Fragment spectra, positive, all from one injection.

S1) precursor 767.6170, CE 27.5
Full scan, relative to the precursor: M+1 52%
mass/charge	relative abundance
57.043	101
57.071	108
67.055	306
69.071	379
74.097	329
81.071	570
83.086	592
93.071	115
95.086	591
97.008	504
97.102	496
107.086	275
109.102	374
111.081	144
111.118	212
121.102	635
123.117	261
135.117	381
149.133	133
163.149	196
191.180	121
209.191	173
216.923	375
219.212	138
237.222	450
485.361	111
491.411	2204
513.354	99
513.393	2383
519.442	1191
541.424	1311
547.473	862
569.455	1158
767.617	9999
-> Best ion formula, uncertain: C47H84NaO6+. Retention 16.1 min.
Fragment ions: 57.071 C4H9+; 67.055 C5H7+; 69.071 C5H9+; 81.071 C6H9+; 83.086 C6H11+; 93.071 C7H9+; 95.086 C7H11+; 97.102 C7H13+; 107.086 C8H11+; 109.102 C8H13+; 111.081 C7H11O+; 111.118 C8H15+; 121.102 C9H13+; 123.117 C9H15+; 135.117 C10H15+; 149.133 C11H17+; 163.149 C12H19+; 191.180 C14H23+; 209.191 C14H25O+; 219.212 C16H27+; 237.222 C16H29O+; 485.361 C29H50NaO4+; 513.393 C31H54NaO4+; 541.424 C33H58NaO4+; 569.455 C35H62NaO4+; 767.617 C47H84NaO6+ precursor

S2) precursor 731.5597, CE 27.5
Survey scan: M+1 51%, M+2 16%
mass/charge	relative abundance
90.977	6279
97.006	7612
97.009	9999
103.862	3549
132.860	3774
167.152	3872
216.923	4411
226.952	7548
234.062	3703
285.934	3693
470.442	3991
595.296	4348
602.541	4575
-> Composition C43H80KO6+; not identified further. Another ion of the same compound would help confirm this. Some main peaks are unassigned, so the spectrum may be mixed. Retention 16.1 min.

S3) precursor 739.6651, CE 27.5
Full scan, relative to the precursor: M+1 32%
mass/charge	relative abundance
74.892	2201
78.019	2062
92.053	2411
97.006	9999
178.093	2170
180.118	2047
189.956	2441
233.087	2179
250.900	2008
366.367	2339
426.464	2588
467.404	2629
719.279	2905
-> Best ion formula, uncertain: C45H88NO6+. What was isolated is the M+1 isotope of that ion. Retention 16.1 min.

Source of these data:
Sample origin: Homo sapiens
Mass spectrometer: Thermo Q Exactive Orbitrap
Preparation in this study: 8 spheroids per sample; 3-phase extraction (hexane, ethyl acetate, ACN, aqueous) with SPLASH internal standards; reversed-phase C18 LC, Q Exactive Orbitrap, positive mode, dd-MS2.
Strain: TERT-hWA
Method: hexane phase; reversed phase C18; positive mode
Treatment: adipogenic differentiation cocktail
Extract: hexane phase
Material: Adipocyte spheroids
Time: day 19
Data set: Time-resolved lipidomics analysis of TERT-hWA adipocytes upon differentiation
